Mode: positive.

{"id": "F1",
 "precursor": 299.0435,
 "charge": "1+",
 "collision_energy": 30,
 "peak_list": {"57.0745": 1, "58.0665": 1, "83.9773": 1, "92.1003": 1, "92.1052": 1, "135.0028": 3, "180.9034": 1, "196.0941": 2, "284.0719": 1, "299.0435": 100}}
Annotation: Ion formula probably C8H17KN2NaO4S+. This ion alone may not settle the call. Retention time: 24 s.

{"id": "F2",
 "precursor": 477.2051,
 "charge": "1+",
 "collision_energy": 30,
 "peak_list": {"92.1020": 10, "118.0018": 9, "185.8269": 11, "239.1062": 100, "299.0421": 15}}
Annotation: Ion formula probably C16H37N4O8S2+. This ion alone may not settle the call. Estimated probability 0.51. Retention time: 25 s.
Assigned peaks: 239.1062 C8H19N2O4S+

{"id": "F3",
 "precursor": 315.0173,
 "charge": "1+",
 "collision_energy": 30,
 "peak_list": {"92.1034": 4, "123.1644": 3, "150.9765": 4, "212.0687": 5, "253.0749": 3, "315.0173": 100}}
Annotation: Likely inorganic or metal-containing ion. A better scan would help confirm this. Estimated probability 0.78. Retention time: 25 s.

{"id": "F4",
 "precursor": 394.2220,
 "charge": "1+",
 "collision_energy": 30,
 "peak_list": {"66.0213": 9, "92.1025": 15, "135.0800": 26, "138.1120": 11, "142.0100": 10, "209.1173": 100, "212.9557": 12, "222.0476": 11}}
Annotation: [M+NH4]+ of C21H28O6, probably Bisphenol A bis(2,3-dihydroxypropyl) ether, CC(C)(c1ccc(OCC(O)CO)cc1)c1ccc(OCC(O)CO)cc1. A better scan would help confirm this. Estimated probability 0.78. Retention time: 25 s.
Assigned peaks: 135.0800 C9H11O+; 209.1173 C12H17O3+ (piece *C(C)(C)c1ccc(OCC(O)CO)cc1)
Chance of each structure for C21H28O6 [M+NH4]+: 78% Bisphenol A bis(2,3-dihydroxypropyl) ether, CC(C)(c1ccc(OCC(O)CO)cc1)c1ccc(OCC(O)CO)cc1; 22% not listed

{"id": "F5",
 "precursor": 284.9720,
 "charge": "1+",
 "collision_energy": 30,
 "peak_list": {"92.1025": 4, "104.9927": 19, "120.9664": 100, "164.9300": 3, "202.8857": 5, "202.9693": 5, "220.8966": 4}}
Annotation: Likely inorganic or metal-containing ion. Estimated probability 0.80. Retention time: 26 s.

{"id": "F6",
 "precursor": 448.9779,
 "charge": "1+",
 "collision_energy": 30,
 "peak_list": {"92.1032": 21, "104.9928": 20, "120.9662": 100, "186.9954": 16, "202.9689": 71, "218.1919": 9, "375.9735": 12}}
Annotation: Likely inorganic or metal-containing ion. Estimated probability 0.80. Retention time: 27 s.

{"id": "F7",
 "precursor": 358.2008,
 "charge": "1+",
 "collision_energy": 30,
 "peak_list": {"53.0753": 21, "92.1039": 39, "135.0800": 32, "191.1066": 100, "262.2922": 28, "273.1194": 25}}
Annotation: [M+NH4]+ of C21H24O4; best candidate, uncertain: Bisphenol A diglycidyl ether, CC(C)(c1ccc(OCC2CO2)cc1)c1ccc(OCC2CO2)cc1. Estimated probability 0.70. Retention time: 27 s.
Assigned peaks: 135.0800 C9H11O+; 191.1066 C12H15O2+
Chance of each structure for C21H24O4 [M+NH4]+: 70% Bisphenol A diglycidyl ether, CC(C)(c1ccc(OCC2CO2)cc1)c1ccc(OCC2CO2)cc1; 5% [4-[2-(4-propanoyloxyphenyl)propan-2-yl]phenyl] propanoate, CCC(=O)Oc1ccc(C(C)(C)c2ccc(OC(=O)CC)cc2)cc1; 25% not listed

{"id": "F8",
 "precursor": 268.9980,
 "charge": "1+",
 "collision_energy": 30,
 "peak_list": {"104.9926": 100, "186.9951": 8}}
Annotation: Likely salt cluster ion: C6H9O6Na4+. Estimated probability 0.97. Retention time: 28 s.

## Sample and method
Source: Homo sapiens
Mass spectrometer: Thermo Q Exactive Orbitrap
Run details: extract: MeOH:MeCN:H2O (5:3:2); method: lipidomics, positive mode; material: cultured CD34+-derived reticulocytes
Data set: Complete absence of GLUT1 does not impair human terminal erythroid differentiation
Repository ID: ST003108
